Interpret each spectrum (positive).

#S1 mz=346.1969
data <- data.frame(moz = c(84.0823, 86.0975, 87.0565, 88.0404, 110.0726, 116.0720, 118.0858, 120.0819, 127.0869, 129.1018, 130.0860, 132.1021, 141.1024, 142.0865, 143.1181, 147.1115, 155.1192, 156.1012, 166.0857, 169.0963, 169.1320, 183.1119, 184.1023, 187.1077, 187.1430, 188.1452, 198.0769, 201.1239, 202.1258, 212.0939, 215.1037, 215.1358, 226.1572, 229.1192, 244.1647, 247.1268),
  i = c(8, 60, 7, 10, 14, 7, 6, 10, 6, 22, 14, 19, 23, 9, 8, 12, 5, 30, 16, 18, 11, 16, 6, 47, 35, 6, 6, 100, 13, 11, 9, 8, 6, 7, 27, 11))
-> Tentatively Leu-Asp-Val, CC(C)CC(N)C(=O)NC(CC(=O)O)C(=O)NC(C(=O)O)C(C)C or a related isomer (C15H27N3O6, [M+H]+). RT 218 s.
Fragment ions: m/z 118.0858 C5H12NO2+ | m/z 127.0869 C6H11N2O+ | m/z 129.1018 C6H13N2O+ | m/z 130.0860 C6H12NO2+ | m/z 132.1021 C6H14NO2+ | m/z 141.1024 C7H13N2O+ | m/z 142.0865 C7H12NO2+ | m/z 143.1181 C7H15N2O+ | m/z 156.1012 C8H14NO2+ | m/z 166.0857 C9H12NO2+ | m/z 169.0963 C8H13N2O2+ | m/z 187.1077 C8H15N2O3+ | m/z 198.0769 C9H12NO4+ | m/z 201.1239 C9H17N2O3+ | m/z 212.0939 C13H12N2O+• | m/z 215.1037 C9H15N2O4+ | m/z 229.1192 C10H17N2O4+

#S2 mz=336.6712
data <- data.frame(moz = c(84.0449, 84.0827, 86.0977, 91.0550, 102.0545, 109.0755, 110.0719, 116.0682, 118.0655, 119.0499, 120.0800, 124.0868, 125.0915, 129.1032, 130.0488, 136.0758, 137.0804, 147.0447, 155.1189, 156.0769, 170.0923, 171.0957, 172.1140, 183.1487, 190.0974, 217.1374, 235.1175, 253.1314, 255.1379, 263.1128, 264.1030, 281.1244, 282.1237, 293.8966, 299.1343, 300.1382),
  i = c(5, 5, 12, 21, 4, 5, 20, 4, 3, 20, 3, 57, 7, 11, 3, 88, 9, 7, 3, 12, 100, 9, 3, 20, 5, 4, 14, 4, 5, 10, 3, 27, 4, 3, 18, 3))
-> Small ions: 136.0758 C8H10NO+, 124.0868 C6H10N3+, 84.0449 C4H6NO+. RT 204 s.

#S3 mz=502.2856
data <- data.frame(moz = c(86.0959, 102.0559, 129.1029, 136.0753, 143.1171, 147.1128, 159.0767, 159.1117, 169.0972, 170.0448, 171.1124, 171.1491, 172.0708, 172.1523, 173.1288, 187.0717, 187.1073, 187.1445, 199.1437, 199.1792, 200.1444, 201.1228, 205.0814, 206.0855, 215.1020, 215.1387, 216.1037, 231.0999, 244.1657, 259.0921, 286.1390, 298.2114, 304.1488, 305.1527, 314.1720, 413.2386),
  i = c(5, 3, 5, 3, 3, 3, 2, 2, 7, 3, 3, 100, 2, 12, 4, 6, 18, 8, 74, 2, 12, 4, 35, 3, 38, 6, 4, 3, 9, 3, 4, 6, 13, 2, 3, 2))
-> Small ions: 171.1491 C9H19N2O+, 169.0972 C8H13N2O2+, 86.0959 C5H12N+. RT 209 s.

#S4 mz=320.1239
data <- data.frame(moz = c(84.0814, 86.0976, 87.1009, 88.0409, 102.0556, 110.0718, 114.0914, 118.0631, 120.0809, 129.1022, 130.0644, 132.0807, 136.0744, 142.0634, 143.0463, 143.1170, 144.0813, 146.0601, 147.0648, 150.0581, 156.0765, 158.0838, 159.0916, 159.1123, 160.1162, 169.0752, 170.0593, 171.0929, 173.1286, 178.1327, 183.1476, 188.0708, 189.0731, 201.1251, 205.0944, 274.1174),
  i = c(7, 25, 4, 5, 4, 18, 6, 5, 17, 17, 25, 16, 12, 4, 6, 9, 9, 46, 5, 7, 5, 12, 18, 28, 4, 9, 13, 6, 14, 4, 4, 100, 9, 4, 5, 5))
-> Tentatively aspartyltryptophan, NC(CC(=O)O)C(=O)NC(Cc1c[nH]c2ccccc12)C(=O)O or a related isomer (C15H17N3O5, [M+H]+). Likely class: Carboxylic acids and derivatives. RT 215 s.
Structure candidates for C15H17N3O5 [M+H]+, most likely first: aspartyltryptophan, NC(CC(=O)O)C(=O)NC(Cc1c[nH]c2ccccc12)C(=O)O, p=57% | NC(CC(=O)NC(Cc1c[nH]c2ccccc12)C(=O)O)C(=O)O, p=4% | not listed, p=39%
Fragment ions: m/z 84.0814 C5H10N+ | m/z 102.0556 C4H8NO2+ | m/z 110.0718 C5H8N3+ | m/z 114.0914 C6H12NO+ | m/z 120.0809 C8H10N+ | m/z 129.1022 C6H13N2O+ | m/z 130.0644 C9H8N+ | m/z 132.0807 C9H10N+ | m/z 144.0813 C10H10N+ | m/z 146.0601 C9H8NO+ | m/z 156.0765 C6H10N3O2+ | m/z 158.0838 C10H10N2+• | m/z 159.0916 C10H11N2+ | m/z 169.0752 C11H9N2+ | m/z 170.0593 C11H8NO+ | m/z 188.0708 C11H10NO2+

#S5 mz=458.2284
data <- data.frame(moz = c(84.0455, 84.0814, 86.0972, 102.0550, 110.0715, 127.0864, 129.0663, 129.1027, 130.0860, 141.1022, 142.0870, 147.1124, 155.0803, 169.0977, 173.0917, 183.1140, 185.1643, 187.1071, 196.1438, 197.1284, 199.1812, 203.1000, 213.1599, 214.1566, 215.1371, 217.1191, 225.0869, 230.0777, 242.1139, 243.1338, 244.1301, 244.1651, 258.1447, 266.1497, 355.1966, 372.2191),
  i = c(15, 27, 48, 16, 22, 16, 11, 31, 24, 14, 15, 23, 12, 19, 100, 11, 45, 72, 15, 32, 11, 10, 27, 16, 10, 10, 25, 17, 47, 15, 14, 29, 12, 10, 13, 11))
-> Small ions: 173.0917 C7H13N2O3+, 169.0977 C8H13N2O2+, 147.1124 C6H15N2O2+, 142.0870 C7H12NO2+, 141.1022 C7H13N2O+, 130.0860 C6H12NO2+, 129.1027 C6H13N2O+, 129.0663 C5H9N2O2+, 127.0864 C6H11N2O+, 110.0715 C5H8N3+, 102.0550 C4H8NO2+, 84.0814 C5H10N+. RT 206 s.

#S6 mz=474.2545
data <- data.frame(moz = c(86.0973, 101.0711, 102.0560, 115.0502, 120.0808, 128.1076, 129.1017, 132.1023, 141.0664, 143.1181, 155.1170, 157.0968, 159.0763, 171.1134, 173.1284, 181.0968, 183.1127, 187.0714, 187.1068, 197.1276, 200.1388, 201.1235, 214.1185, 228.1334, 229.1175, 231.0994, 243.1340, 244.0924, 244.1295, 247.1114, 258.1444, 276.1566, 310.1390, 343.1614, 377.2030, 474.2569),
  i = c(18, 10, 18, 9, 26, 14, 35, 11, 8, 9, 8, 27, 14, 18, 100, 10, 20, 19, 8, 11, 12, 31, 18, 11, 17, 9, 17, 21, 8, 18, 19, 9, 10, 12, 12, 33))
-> Ion C20H36N5O8+, likely [M+H]+ of C20H35N5O8; structure open. A better scan would help confirm this. RT 213 s.
Fragment ions: m/z 86.0973 C5H12N+ | m/z 101.0711 C4H9N2O+ | m/z 102.0560 C4H8NO2+ | m/z 115.0502 C4H7N2O2+ | m/z 120.0808 C8H10N+ | m/z 128.1076 C7H14NO+ | m/z 129.1017 C6H13N2O+ | m/z 132.1023 C6H14NO2+ | m/z 141.0664 C6H9N2O2+ | m/z 143.1181 C7H15N2O+ | m/z 157.0968 C7H13N2O2+ | m/z 159.0763 C6H11N2O3+ | m/z 171.1134 C8H15N2O2+ | m/z 173.1284 C8H17N2O2+ | m/z 181.0968 C9H13N2O2+ | m/z 183.1127 C9H15N2O2+ | m/z 187.0714 C7H11N2O4+ | m/z 200.1388 C9H18N3O2+ | m/z 201.1235 C9H17N2O3+ | m/z 214.1185 C9H16N3O3+ | m/z 243.1340 C11H19N2O4+ | m/z 244.0924 C9H14N3O5+ | m/z 244.1295 C10H18N3O4+ | m/z 258.1444 C11H20N3O4+ | m/z 310.1390 C14H20N3O5+ | m/z 343.1614 C14H23N4O6+ | m/z 377.2030 C15H29N4O7+ (loss of C5H7NO) | m/z 474.2569 C20H36N5O8+ precursor

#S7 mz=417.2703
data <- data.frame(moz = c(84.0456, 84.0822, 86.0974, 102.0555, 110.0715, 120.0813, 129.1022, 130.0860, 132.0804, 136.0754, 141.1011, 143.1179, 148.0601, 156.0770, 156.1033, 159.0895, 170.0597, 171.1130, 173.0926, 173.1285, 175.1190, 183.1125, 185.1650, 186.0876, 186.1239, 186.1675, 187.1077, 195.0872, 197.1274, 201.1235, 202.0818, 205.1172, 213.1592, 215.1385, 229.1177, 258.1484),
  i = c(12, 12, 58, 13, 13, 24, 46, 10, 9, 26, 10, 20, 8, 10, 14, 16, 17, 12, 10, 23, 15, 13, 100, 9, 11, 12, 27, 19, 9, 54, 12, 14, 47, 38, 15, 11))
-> Tentative composition C19H37N4O6+. RT 212 s.
Fragment ions: m/z 86.0974 C5H12N+ | m/z 102.0555 C4H8NO2+ | m/z 110.0715 C5H8N3+ | m/z 120.0813 C8H10N+ | m/z 129.1022 C6H13N2O+ | m/z 130.0860 C6H12NO2+ | m/z 132.0804 C9H10N+ | m/z 136.0754 C8H10NO+ | m/z 143.1179 C7H15N2O+ | m/z 148.0601 C5H10NO4+ | m/z 156.0770 C6H10N3O2+ | m/z 170.0597 C11H8NO+ | m/z 171.1130 C8H15N2O2+ | m/z 173.0926 C7H13N2O3+ | m/z 173.1285 C8H17N2O2+ | m/z 175.1190 C6H15N4O2+ | m/z 183.1125 C9H15N2O2+ | m/z 185.1650 C10H21N2O+ | m/z 186.0876 C7H12N3O3+ | m/z 186.1239 C8H16N3O2+ | m/z 187.1077 C8H15N2O3+ | m/z 201.1235 C9H17N2O3+ | m/z 202.0818 C7H12N3O4+ | m/z 213.1592 C11H21N2O2+ | m/z 215.1385 C10H19N2O3+ | m/z 229.1177 C10H17N2O4+ | m/z 258.1484 C16H20NO2+

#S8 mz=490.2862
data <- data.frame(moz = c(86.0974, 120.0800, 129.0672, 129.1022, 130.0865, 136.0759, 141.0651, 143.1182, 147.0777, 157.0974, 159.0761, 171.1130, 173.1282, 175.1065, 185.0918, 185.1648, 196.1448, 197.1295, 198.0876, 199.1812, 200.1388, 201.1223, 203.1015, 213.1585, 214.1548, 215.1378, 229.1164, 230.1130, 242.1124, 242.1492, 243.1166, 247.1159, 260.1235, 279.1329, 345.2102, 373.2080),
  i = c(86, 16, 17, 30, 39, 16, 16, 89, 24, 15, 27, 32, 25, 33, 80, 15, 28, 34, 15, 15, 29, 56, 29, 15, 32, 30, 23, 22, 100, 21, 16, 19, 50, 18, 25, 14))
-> Ion C21H40N5O8+, likely [M+H]+ of C21H39N5O8; structure open. Likely class: Polypeptides. A better scan would help confirm this. RT 219 s.
Fragment ions: m/z 86.0974 C5H12N+ | m/z 120.0800 C8H10N+ | m/z 129.1022 C6H13N2O+ | m/z 130.0865 C6H12NO2+ | m/z 136.0759 C8H10NO+ | m/z 141.0651 C6H9N2O2+ | m/z 143.1182 C7H15N2O+ | m/z 157.0974 C7H13N2O2+ | m/z 159.0761 C6H11N2O3+ | m/z 171.1130 C8H15N2O2+ | m/z 173.1282 C8H17N2O2+ | m/z 185.0918 C8H13N2O3+ | m/z 185.1648 C10H21N2O+ | m/z 196.1448 C10H18N3O+ | m/z 197.1295 C10H17N2O2+ | m/z 198.0876 C8H12N3O3+ | m/z 199.1812 C11H23N2O+ | m/z 200.1388 C9H18N3O2+ | m/z 214.1548 C10H20N3O2+ | m/z 229.1164 C8H15N5O3+• | m/z 230.1130 C9H16N3O4+ | m/z 242.1492 C11H20N3O3+ | m/z 260.1235 C10H18N3O5+ | m/z 373.2080 C16H29N4O6+

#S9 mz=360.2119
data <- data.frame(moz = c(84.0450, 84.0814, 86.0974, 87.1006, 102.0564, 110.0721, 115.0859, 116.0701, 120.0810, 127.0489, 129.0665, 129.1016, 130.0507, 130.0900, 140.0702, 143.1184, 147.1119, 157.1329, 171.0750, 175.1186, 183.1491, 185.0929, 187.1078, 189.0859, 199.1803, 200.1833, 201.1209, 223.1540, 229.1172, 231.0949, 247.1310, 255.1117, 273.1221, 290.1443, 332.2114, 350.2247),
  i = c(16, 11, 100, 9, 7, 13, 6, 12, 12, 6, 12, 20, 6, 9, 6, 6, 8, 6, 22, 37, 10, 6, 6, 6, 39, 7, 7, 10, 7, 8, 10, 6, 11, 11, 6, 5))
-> Ion C16H30N3O6+, likely [M+H]+ of C16H29N3O6; structure open. A better scan would help confirm this. RT 200 s.
Structure candidates for C16H29N3O6 [M+H]+, most likely first: Leu-Val-Glu, CC(C)CC(N)C(=O)NC(C(=O)NC(CCC(=O)O)C(=O)O)C(C)C, p=7% | Ile-Val-Glu, CCC(C)C(N)C(=O)NC(C(=O)NC(CCC(=O)O)C(=O)O)C(C)C, p=5% | not listed, p=88%
Fragment ions: m/z 84.0450 C4H6NO+ | m/z 84.0814 C5H10N+ | m/z 86.0974 C5H12N+ | m/z 110.0721 C5H8N3+ | m/z 115.0859 C5H11N2O+ | m/z 116.0701 C5H10NO2+ | m/z 120.0810 C8H10N+ | m/z 129.0665 C5H9N2O2+ | m/z 129.1016 C6H13N2O+ | m/z 130.0507 C5H8NO3+ | m/z 140.0702 C7H10NO2+ | m/z 143.1184 C7H15N2O+ | m/z 147.1119 C6H15N2O2+ | m/z 157.1329 C8H17N2O+ | m/z 183.1491 C10H19N2O+ | m/z 185.0929 C8H13N2O3+ | m/z 187.1078 C8H15N2O3+ | m/z 199.1803 C11H23N2O+ | m/z 223.1540 C10H23O5+

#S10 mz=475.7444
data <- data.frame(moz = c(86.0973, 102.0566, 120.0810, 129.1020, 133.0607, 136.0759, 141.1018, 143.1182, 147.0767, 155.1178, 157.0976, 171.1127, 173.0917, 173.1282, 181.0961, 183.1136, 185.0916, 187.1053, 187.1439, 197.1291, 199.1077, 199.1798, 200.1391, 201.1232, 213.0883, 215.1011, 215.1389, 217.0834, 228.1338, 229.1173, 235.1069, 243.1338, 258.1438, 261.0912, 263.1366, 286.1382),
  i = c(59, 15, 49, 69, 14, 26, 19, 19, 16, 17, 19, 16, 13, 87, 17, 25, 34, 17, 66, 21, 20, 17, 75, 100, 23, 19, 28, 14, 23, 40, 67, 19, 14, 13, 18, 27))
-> Small ions: 173.0917 C7H13N2O3+, 171.1127 C8H15N2O2+, 157.0976 C7H13N2O2+, 155.1178 C8H15N2O+, 147.0767 C5H11N2O3+, 143.1182 C7H15N2O+, 136.0759 C8H10NO+, 129.1020 C6H13N2O+, 120.0810 C8H10N+. RT 216 s.

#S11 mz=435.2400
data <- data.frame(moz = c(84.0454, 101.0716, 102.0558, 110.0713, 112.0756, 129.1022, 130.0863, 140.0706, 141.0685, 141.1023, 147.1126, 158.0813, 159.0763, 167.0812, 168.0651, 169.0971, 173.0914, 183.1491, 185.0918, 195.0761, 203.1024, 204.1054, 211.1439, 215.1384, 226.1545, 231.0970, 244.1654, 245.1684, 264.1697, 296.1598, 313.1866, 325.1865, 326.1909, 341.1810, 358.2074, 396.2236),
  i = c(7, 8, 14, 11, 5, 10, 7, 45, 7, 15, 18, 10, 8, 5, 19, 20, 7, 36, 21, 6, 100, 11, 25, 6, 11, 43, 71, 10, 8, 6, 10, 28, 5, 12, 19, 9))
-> Reads as magnesium adduct ion (MgC15H38N3O8Na+). RT 201 s.

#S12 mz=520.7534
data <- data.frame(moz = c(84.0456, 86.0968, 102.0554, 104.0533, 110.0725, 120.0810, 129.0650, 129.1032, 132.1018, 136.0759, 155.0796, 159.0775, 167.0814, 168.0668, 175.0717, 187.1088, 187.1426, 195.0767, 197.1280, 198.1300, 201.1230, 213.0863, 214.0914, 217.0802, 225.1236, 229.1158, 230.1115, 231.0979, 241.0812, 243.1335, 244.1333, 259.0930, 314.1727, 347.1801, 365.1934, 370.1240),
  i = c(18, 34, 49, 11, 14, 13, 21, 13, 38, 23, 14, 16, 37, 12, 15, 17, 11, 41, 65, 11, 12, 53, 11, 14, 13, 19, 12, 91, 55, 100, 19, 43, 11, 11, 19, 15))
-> Small ions: 167.0814 C8H11N2O2+, 136.0759 C8H10NO+, 132.1018 C6H14NO2+, 120.0810 C8H10N+, 102.0554 C4H8NO2+, 86.0968 C5H12N+. RT 203 s.

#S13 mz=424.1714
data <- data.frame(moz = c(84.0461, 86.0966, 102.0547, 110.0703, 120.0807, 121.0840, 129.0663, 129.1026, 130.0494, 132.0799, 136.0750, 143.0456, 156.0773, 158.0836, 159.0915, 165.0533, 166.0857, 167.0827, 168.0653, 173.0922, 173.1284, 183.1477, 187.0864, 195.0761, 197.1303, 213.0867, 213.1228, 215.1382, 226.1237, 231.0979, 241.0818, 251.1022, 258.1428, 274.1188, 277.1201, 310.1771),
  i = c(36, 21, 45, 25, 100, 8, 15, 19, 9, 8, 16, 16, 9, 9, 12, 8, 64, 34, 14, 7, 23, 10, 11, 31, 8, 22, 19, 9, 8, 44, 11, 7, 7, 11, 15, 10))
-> Tentatively Glu-Glu-Phe, NC(CCC(=O)O)C(=O)NC(CCC(=O)O)C(=O)NC(Cc1ccccc1)C(=O)O or a related isomer (C19H25N3O8, [M+H]+). Likely class: Polypeptides. RT 210 s.
Structure candidates for C19H25N3O8 [M+H]+, most likely first: Glu-Glu-Phe, NC(CCC(=O)O)C(=O)NC(CCC(=O)O)C(=O)NC(Cc1ccccc1)C(=O)O, p=63% | not listed, p=37%
Fragment ions: m/z 86.0966 C5H12N+ | m/z 102.0547 C4H8NO2+ | m/z 120.0807 C8H10N+ | m/z 129.0663 C5H9N2O2+ | m/z 129.1026 C6H13N2O+ | m/z 130.0494 C5H8NO3+ | m/z 132.0799 C9H10N+ | m/z 136.0750 C8H10NO+ | m/z 143.0456 C5H7N2O3+ | m/z 156.0773 C6H10N3O2+ | m/z 159.0915 C10H11N2+ | m/z 166.0857 C9H12NO2+ | m/z 168.0653 C8H10NO3+ | m/z 173.0922 C7H13N2O3+ | m/z 173.1284 C8H17N2O2+ | m/z 187.0864 C11H11N2O+ | m/z 195.0761 C9H11N2O3+ | m/z 213.0867 C9H13N2O4+ | m/z 213.1228 C10H17N2O3+ | m/z 226.1237 C15H16NO+ | m/z 231.0979 C9H15N2O5+ | m/z 241.0818 C10H13N2O5+ | m/z 251.1022 C12H15N2O4+ | m/z 274.1188 C14H16N3O3+ | m/z 277.1201 C17H15N3O+• | m/z 310.1771 C15H24N3O4+

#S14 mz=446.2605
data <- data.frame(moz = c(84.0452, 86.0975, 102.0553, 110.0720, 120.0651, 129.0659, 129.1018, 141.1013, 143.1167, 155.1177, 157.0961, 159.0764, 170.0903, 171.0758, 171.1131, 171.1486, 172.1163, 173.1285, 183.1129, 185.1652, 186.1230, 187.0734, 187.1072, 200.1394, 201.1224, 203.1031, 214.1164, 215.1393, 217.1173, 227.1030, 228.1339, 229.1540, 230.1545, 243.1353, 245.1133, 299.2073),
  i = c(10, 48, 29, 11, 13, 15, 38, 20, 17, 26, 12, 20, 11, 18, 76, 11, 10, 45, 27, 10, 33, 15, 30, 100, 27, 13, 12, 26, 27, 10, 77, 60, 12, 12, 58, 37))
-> Ion C19H36N5O7+, likely [M+H]+ of C19H35N5O7; structure open. A better scan would help confirm this. RT 201 s.
Structure candidates for C19H35N5O7 [M+H]+, most likely first: CC(C)CC(NC(=O)C(NC(=O)C(N)CC(N)=O)C(C)C)C(=O)NC(C(=O)O)C(C)O (in silico), p=7% | CCC(C)C(NC(=O)C(NC(=O)C(N)CC(N)=O)C(C)C)C(=O)NC(C(=O)O)C(C)O (in silico), p=4% | not listed, p=89%
Fragment ions: m/z 84.0452 C4H6NO+ | m/z 86.0975 C5H12N+ | m/z 102.0553 C4H8NO2+ | m/z 110.0720 C5H8N3+ | m/z 120.0651 C4H10NO3+ | m/z 129.0659 C5H9N2O2+ | m/z 129.1018 C6H13N2O+ | m/z 155.1177 C8H15N2O+ | m/z 159.0764 C6H11N2O3+ | m/z 171.0758 C7H11N2O3+ | m/z 171.1131 C8H15N2O2+ | m/z 171.1486 C9H19N2O+ | m/z 173.1285 C8H17N2O2+ | m/z 183.1129 C9H15N2O2+ | m/z 185.1652 C10H21N2O+ | m/z 186.1230 C8H16N3O2+ | m/z 187.0734 C10H9N3O+• | m/z 187.1072 C8H15N2O3+ | m/z 200.1394 C9H18N3O2+ | m/z 203.1031 C8H15N2O4+ | m/z 215.1393 C10H19N2O3+ | m/z 227.1030 C10H15N2O4+ | m/z 228.1339 C10H18N3O3+ | m/z 229.1540 C11H21N2O3+ | m/z 245.1133 C10H17N2O5+ | m/z 299.2073 C14H27N4O3+

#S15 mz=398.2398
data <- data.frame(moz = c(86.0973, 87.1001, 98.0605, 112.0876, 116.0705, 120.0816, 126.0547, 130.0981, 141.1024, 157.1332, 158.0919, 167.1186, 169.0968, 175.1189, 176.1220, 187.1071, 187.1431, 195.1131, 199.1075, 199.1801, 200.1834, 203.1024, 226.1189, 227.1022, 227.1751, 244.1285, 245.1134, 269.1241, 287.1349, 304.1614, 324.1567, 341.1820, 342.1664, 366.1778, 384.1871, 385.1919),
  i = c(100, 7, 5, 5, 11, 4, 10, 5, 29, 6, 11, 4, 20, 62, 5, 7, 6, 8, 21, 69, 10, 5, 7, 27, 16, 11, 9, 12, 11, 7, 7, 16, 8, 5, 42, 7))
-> Small ions: 141.1024 C7H13N2O+, 126.0547 C6H8NO2+, 116.0705 C5H10NO2+, 98.0605 C5H8NO+. RT 211 s.

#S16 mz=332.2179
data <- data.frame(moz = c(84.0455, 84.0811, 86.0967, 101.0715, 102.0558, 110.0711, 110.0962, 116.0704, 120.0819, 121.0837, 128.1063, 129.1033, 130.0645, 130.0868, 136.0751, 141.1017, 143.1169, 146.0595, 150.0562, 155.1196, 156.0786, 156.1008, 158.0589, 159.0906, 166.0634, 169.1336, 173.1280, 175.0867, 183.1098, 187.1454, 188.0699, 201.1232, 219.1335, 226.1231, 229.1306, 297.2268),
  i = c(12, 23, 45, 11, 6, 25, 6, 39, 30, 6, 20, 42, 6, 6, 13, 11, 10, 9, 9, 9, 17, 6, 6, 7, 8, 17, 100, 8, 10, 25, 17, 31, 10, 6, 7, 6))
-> Ion C15H30N3O5+, likely [M+H]+ of C15H29N3O5; structure open. A better scan would help confirm this. RT 218 s.
Structure candidates for C15H29N3O5 [M+H]+, most likely first: Thr-Ile-Val, CCC(C)C(NC(=O)C(N)C(C)O)C(=O)NC(C(=O)O)C(C)C, p=9% | Thr-Leu-Val, CC(C)CC(NC(=O)C(N)C(C)O)C(=O)NC(C(=O)O)C(C)C, p=4% | not listed, p=87%
Fragment ions: m/z 84.0811 C5H10N+ | m/z 86.0967 C5H12N+ | m/z 101.0715 C4H9N2O+ | m/z 102.0558 C4H8NO2+ | m/z 110.0711 C5H8N3+ | m/z 110.0962 C7H12N+ | m/z 116.0704 C5H10NO2+ | m/z 120.0819 C8H10N+ | m/z 128.1063 C7H14NO+ | m/z 129.1033 C6H13N2O+ | m/z 130.0645 C9H8N+ | m/z 130.0868 C6H12NO2+ | m/z 136.0751 C8H10NO+ | m/z 141.1017 C7H13N2O+ | m/z 146.0595 C9H8NO+ | m/z 169.1336 C9H17N2O+ | m/z 173.1280 C8H17N2O2+ | m/z 175.0867 C10H11N2O+ | m/z 201.1232 C9H17N2O3+ | m/z 219.1335 C9H19N2O4+

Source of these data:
Source: Kyphosus vaigiensis
Mass spectrometer: maXis
Preparation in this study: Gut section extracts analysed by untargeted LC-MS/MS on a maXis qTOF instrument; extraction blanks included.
Setting: farmed
Treatment: Sargassum diet
Material: gut (foregut or midgut)
Study: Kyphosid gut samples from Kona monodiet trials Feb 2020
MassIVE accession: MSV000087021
